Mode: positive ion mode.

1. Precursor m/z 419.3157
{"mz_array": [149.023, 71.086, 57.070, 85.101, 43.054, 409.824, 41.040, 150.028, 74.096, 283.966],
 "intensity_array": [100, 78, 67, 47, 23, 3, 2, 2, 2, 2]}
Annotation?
Likely Diisononyl phthalate, CC(C)CCCCCCOC(=O)c1ccccc1C(=O)OCCCCCCC(C)C or a close isomer (C26H42O4, [M+H]+). Likely class: Benzene and substituted derivatives.
Fragment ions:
m/z 149.023 C8H5O3+
m/z 85.101 C6H13+
m/z 71.086 C5H11+
m/z 57.070 C4H9+
m/z 43.054 C3H7+
Chance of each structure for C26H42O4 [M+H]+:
Diisononyl phthalate, CC(C)CCCCCCOC(=O)c1ccccc1C(=O)OCCCCCCC(C)C (0.70)
Bis(3,5,5-trimethylhexyl) phthalate, CC(CCOC(=O)c1ccccc1C(=O)OCCC(C)CC(C)(C)C)CC(C)(C)C (0.08)
none of these (0.22)

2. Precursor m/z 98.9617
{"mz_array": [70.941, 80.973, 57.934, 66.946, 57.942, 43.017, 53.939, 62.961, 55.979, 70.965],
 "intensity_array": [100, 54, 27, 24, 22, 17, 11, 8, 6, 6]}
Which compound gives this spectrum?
Likely inorganic or metal-containing ion.

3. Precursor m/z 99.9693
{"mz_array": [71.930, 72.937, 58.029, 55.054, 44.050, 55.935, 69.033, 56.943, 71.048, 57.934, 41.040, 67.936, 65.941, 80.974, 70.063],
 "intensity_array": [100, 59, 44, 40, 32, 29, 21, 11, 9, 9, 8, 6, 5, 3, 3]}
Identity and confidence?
No confident formula. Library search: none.

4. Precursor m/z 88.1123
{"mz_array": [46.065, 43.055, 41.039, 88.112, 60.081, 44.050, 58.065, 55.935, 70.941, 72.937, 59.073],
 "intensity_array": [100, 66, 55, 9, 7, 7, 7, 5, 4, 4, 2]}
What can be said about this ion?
Ion C5H14N+, likely [M+H]+ of C5H13N; structure open. Likely class: Organonitrogen compounds.
Fragment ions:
m/z 88.112 precursor
m/z 60.081 C3H10N+ loss of C2H4
m/z 58.065 C3H8N+ loss of C2H6
m/z 46.065 C2H8N+ loss of C3H6
m/z 44.050 C2H6N+ loss of C3H8
m/z 43.055 C3H7+ loss of C2H7N
m/z 41.039 C3H5+ loss of C2H9N
Chance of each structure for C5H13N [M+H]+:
N-ethylpropan-1-amine, CCCNCC (0.16)
N,N-dimethylpropan-1-amine, CCCN(C)C (0.08)
N-ethylpropan-2-amine, CCNC(C)C (0.04)
methanidyl-methyl-propan-2-ylazanium, [CH2-][NH+](C)C(C)C (0.03)
none of these (0.69)

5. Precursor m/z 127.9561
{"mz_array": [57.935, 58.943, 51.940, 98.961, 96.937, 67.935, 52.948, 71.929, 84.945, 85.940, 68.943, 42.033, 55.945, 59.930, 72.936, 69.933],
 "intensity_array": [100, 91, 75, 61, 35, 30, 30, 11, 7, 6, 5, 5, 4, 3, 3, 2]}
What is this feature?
Likely inorganic or metal-containing ion.

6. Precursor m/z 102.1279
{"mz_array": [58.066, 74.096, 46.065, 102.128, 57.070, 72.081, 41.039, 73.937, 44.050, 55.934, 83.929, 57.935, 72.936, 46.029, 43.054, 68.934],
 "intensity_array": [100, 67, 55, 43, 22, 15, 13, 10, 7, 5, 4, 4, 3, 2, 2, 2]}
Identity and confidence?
Likely Triethylamine, CCN(CC)CC (C6H15N, [M+H]+). Likely class: Organonitrogen compounds.
Fragment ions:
m/z 102.128 precursor
m/z 74.096 C4H12N+ loss of C2H4
m/z 72.081 C4H10N+ loss of C2H6
m/z 58.066 C3H8N+ loss of C3H8
m/z 57.070 C4H9+ loss of C2H7N
m/z 46.065 C2H8N+ loss of C4H8
m/z 44.050 C2H6N+ loss of C4H10
m/z 41.039 C3H5+ loss of C3H11N
Chance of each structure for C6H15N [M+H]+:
Triethylamine, CCN(CC)CC (0.80)
none of these (0.20)

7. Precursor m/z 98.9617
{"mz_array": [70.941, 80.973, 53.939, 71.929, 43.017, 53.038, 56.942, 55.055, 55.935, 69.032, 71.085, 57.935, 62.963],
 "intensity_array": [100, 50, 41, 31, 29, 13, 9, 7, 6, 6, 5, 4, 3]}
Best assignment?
Likely inorganic or metal-containing ion.

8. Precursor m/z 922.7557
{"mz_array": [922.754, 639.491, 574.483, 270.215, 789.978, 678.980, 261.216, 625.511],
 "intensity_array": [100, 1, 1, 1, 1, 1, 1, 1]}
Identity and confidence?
Best ion formula, uncertain: C57H102NaO7+. The selected precursor is its M+1 isotope peak.

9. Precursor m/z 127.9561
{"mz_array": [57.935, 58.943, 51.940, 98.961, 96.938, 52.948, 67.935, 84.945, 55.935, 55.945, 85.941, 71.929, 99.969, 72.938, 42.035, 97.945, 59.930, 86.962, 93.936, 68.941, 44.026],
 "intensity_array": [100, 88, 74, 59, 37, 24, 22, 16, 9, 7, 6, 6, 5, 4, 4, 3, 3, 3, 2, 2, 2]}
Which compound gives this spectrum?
Likely inorganic or metal-containing ion.

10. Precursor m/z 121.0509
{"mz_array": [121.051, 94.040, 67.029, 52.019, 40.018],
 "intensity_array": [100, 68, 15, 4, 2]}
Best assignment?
Likely Purine, c1ncc2nc[nH]c2n1 (C5H4N4, [M+H]+).
Fragment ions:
m/z 121.051 precursor
m/z 94.040 C4H4N3+ loss of HCN
m/z 67.029 C3H3N2+ loss of C2H2N2
m/z 52.019 C3H2N+ loss of C2H3N3
Chance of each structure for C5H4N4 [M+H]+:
Purine, c1ncc2nc[nH]c2n1 (0.86)
none of these (0.14)

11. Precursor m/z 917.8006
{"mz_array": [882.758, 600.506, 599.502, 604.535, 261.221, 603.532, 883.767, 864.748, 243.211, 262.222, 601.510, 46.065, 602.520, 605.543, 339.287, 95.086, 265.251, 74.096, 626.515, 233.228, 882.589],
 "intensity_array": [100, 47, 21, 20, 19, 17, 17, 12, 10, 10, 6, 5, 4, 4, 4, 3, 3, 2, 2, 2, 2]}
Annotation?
Ion formula C57H106NO7+; adduct and structure open. The selected precursor is its M+1 isotope peak.

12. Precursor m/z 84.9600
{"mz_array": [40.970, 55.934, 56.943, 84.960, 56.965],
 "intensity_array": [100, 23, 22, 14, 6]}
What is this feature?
Likely inorganic or metal-containing ion.

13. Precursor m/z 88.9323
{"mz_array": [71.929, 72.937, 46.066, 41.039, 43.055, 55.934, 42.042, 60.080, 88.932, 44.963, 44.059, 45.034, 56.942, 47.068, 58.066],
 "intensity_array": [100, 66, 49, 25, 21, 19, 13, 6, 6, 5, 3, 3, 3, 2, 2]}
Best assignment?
Reads as iron adduct ion (FeHO2+).

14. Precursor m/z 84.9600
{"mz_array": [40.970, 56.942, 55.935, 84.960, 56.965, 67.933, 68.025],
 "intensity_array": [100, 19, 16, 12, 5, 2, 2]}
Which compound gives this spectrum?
Likely inorganic or metal-containing ion.

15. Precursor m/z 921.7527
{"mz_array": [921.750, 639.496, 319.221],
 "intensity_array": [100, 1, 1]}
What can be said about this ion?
Best ion formula, uncertain: C57H102NaO7+.

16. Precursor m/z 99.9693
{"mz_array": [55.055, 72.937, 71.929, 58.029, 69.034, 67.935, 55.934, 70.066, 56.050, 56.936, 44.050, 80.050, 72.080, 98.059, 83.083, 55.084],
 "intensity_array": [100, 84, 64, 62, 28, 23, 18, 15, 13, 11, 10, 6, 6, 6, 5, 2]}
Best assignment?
No confident formula. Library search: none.

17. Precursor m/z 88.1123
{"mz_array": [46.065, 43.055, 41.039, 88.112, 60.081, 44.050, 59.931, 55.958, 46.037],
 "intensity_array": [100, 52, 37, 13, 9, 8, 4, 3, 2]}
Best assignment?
Ion C5H14N+, likely [M+H]+ of C5H13N; structure open. Likely class: Organonitrogen compounds.
Fragment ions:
m/z 88.112 precursor
m/z 60.081 C3H10N+ loss of C2H4
m/z 46.065 C2H8N+ loss of C3H6
m/z 44.050 C2H6N+ loss of C3H8
m/z 43.055 C3H7+ loss of C2H7N
m/z 41.039 C3H5+ loss of C2H9N
Chance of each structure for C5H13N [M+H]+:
N-ethylpropan-1-amine, CCCNCC (0.16)
N,N-dimethylpropan-1-amine, CCCN(C)C (0.08)
N-ethylpropan-2-amine, CCNC(C)C (0.04)
methanidyl-methyl-propan-2-ylazanium, [CH2-][NH+](C)C(C)C (0.03)
none of these (0.69)

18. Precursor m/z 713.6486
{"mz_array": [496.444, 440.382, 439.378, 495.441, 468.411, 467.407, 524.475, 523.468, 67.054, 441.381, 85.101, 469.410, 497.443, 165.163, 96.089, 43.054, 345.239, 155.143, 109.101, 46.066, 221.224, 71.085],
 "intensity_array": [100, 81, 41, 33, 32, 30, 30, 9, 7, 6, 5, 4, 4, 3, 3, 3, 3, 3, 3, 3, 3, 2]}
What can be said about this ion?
Low-mass fragments fit 85.101 C6H13+, 67.054 C5H7+. No confident formula. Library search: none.

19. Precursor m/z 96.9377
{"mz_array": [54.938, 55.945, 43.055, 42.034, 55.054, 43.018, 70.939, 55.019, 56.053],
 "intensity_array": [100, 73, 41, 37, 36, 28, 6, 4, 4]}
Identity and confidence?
Likely inorganic or metal-containing ion. This scan alone may not settle the call.

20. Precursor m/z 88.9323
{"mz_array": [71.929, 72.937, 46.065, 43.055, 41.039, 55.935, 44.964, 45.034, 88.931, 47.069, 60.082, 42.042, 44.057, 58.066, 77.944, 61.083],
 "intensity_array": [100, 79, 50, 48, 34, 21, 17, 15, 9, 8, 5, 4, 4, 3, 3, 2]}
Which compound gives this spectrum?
Reads as iron adduct ion (FeHO2+).

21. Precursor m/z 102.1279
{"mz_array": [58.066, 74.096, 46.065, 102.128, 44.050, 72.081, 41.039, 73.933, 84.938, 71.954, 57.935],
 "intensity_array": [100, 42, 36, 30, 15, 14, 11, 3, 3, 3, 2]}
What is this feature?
Likely Triethylamine, CCN(CC)CC (C6H15N, [M+H]+). Likely class: Organonitrogen compounds.
Fragment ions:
m/z 102.128 precursor
m/z 74.096 C4H12N+ loss of C2H4
m/z 72.081 C4H10N+ loss of C2H6
m/z 58.066 C3H8N+ loss of C3H8
m/z 46.065 C2H8N+ loss of C4H8
m/z 44.050 C2H6N+ loss of C4H10
m/z 41.039 C3H5+ loss of C3H11N
Chance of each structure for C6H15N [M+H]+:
Triethylamine, CCN(CC)CC (0.80)
none of these (0.20)

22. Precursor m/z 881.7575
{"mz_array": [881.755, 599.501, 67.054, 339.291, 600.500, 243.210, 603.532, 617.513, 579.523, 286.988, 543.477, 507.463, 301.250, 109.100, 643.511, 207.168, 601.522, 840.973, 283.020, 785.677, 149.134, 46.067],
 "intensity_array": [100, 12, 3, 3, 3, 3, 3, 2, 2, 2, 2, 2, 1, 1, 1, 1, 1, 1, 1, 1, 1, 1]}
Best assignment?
Best ion formula, uncertain: C57H101O6+.
Fragment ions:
m/z 881.755 precursor
m/z 785.677 C54H89O3+ loss of C3H12O3
m/z 617.513 C39H69O5+
m/z 603.532 C39H71O4+
m/z 599.501 C39H67O4+
m/z 543.477 C36H63O3+
m/z 243.210 C18H27+
m/z 67.054 C5H7+

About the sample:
Sample origin: Homo sapiens
Mass spectrometer: 6545 Q-TOF LC/MS
Dose: 15 uL injection
Project: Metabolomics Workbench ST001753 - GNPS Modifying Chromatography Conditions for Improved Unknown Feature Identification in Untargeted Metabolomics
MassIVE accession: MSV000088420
